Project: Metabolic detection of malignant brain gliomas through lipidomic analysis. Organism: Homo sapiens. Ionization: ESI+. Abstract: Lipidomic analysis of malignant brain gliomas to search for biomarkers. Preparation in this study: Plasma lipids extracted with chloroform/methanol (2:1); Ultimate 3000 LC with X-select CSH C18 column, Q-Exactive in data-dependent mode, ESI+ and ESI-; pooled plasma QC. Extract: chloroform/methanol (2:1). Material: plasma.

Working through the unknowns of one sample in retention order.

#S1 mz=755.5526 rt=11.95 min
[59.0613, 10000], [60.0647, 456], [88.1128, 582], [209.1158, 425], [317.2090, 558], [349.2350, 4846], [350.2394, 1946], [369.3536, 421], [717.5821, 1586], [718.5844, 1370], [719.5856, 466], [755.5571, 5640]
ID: Low-mass fragments fit 88.1128 C5H14N+, 59.0613 C2H7N2+. No formula scored well. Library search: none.

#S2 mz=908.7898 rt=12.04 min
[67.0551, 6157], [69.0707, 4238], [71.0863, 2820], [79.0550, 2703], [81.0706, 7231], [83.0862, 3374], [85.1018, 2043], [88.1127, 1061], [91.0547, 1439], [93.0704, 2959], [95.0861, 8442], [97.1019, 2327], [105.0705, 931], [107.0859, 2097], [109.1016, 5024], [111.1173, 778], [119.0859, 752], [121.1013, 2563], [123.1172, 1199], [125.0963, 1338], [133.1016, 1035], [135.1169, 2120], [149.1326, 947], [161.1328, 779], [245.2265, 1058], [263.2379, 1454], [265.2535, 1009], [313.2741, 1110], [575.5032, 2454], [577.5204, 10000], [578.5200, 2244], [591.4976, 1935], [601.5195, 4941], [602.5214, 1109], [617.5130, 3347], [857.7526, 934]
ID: Ion formula probably C55H106NO8+.
Peak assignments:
- m/z 591.4976 C37H67O5+
- m/z 578.5200 C36H68NO4+
- m/z 577.5204 C37H69O4+
- m/z 575.5032 C37H67O4+
- m/z 313.2741 C19H37O3+
- m/z 265.2535 C18H33O+
- m/z 263.2379 C18H31O+
- m/z 245.2265 C18H29+
- m/z 161.1328 C12H17+
- m/z 149.1326 C11H17+
- m/z 135.1169 C10H15+
- m/z 133.1016 C10H13+
- m/z 125.0963 C8H13O+
- m/z 123.1172 C9H15+
- m/z 121.1013 C9H13+
- m/z 119.0859 C9H11+
- m/z 111.1173 C8H15+
- m/z 109.1016 C8H13+
- m/z 107.0859 C8H11+
- m/z 105.0705 C8H9+
- m/z 97.1019 C7H13+
- m/z 95.0861 C7H11+
- m/z 93.0704 C7H9+
- m/z 91.0547 C7H7+
- m/z 85.1018 C6H13+
- m/z 83.0862 C6H11+
- m/z 81.0706 C6H9+
- m/z 79.0550 C6H7+
- m/z 71.0863 C5H11+
- m/z 69.0707 C5H9+
- m/z 67.0551 C5H7+

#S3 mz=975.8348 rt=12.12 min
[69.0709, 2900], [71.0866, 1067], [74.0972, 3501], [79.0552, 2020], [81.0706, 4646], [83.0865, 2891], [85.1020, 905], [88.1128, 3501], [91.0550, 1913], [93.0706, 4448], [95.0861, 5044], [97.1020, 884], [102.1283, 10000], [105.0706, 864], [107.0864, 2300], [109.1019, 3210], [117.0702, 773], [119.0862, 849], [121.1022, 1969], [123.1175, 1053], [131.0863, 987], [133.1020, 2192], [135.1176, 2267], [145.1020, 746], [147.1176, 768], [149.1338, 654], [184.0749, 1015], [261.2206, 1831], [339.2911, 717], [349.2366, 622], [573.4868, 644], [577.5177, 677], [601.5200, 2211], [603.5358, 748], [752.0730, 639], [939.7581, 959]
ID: Low-mass fragments fit 149.1338 C11H17+, 147.1176 C11H15+, 145.1020 C11H13+, 135.1176 C10H15+, 133.1020 C10H13+, 131.0863 C10H11+, 123.1175 C9H15+, 121.1022 C9H13+, 119.0862 C9H11+, 117.0702 C9H9+, 109.1019 C8H13+, 107.0864 C8H11+, 105.0706 C8H9+, 102.1283 C6H16N+, 97.1020 C7H13+, 95.0861 C7H11+, 93.0706 C7H9+, 91.0550 C7H7+, 88.1128 C5H14N+, 85.1020 C6H13+, 83.0865 C6H11+, 81.0706 C6H9+, 79.0552 C6H7+, 74.0972 C4H12N+, 71.0866 C5H11+, 69.0709 C5H9+. Often a marker: 91.0550 (benzyl or tropylium); isomers are possible. No formula scored well. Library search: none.

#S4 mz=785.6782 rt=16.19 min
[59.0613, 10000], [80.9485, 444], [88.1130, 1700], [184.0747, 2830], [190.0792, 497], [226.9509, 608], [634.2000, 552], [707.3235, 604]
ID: Low-mass fragments fit 88.1130 C5H14N+, 59.0613 C2H7N2+. No formula scored well. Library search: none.

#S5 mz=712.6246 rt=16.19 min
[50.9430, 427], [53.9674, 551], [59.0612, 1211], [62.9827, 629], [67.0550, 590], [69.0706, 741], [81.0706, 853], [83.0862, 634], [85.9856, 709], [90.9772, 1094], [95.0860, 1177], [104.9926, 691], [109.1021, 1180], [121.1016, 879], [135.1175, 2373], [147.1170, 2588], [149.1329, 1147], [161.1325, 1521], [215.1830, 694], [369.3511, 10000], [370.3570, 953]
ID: Tentatively CCCCCCCCC=CCCCCCCCC(=O)OC(=O)OC1CCC2(C)C(=CCC3C2CCC2(C)C(C(C)CCCC(C)C)CCC32)C1 or a related isomer (C46H78O4, [M+NH4]+). Likely class: Steroids and steroid derivatives.
Peak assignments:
- m/z 369.3511 C27H45+
- m/z 161.1325 C12H17+
- m/z 149.1329 C11H17+
- m/z 147.1170 C11H15+
- m/z 135.1175 C10H15+
- m/z 121.1016 C9H13+
- m/z 109.1021 C8H13+
- m/z 95.0860 C7H11+
- m/z 83.0862 C6H11+
- m/z 81.0706 C6H9+
- m/z 69.0706 C5H9+
- m/z 67.0550 C5H7+
